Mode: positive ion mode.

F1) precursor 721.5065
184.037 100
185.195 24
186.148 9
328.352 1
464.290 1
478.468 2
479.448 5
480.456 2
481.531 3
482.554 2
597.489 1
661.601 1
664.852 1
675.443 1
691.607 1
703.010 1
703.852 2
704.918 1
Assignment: Ion formula probably C38H73O12+. A better scan would help confirm this. (p = 0.68). tR 21.4 min.
Peak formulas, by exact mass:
- m/z 479.448 C31H59O3+
- m/z 184.037 C8H8O5+•

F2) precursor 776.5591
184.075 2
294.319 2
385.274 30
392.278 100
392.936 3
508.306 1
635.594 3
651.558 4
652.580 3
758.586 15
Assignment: Ion formula probably C45H79NO7P+. (p = 0.78). tR 21.6 min.
Peak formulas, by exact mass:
- m/z 392.278 C23H38NO4+
- m/z 385.274 C25H37O3+

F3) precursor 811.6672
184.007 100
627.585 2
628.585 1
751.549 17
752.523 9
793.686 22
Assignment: A weak lead: SM 42:3;O2, C47H91N2O6P, [M+H]+. This ion alone may not settle the call. (p = 0.67). tR 22.2 min.

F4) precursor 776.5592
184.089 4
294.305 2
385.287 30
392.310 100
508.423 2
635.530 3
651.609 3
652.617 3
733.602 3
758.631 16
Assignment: The ion is C45H79NO7P+. A better scan would help confirm this. tR 21.7 min.

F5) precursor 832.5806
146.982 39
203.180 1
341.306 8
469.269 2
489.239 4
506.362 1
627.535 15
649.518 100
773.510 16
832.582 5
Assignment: A weak lead: PC 38:4, C46H84NO8P, [M+Na]+. (p = 0.50). tR 20.8 min.
Peak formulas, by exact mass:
- m/z 832.582 C46H84NNaO8P+ (precursor)
- m/z 773.510 C43H75NaO8P+
- m/z 627.535 C41H71O4+
- m/z 489.239 C25H39NaO6P+
- m/z 341.306 C21H41O3+
- m/z 146.982 C2H5NaO4P+

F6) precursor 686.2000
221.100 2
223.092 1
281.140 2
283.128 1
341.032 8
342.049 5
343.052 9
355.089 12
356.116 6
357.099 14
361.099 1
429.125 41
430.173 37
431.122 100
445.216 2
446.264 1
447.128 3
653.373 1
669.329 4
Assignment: Likely siloxane background ion. A better scan would help confirm this. (p = 0.93). tR 21.8 min.

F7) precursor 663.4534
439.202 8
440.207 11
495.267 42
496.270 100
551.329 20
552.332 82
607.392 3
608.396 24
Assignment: Likely Tris(2,4-di-tert-butylphenyl)phosphate, CC(C)(C)c1ccc(OP(=O)(Oc2ccc(C(C)(C)C)cc2C(C)(C)C)Oc2ccc(C(C)(C)C)cc2C(C)(C)C)c(C(C)(C)C)c1 (C42H63O4P, [M+H]+). tR 21.2 min.

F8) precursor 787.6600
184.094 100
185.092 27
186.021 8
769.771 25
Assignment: Ion formula probably C45H90N2O6P+. The selected precursor is its M+2 isotope peak. tR 22.3 min.

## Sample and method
MS platform: LTQ Velos ETD
Study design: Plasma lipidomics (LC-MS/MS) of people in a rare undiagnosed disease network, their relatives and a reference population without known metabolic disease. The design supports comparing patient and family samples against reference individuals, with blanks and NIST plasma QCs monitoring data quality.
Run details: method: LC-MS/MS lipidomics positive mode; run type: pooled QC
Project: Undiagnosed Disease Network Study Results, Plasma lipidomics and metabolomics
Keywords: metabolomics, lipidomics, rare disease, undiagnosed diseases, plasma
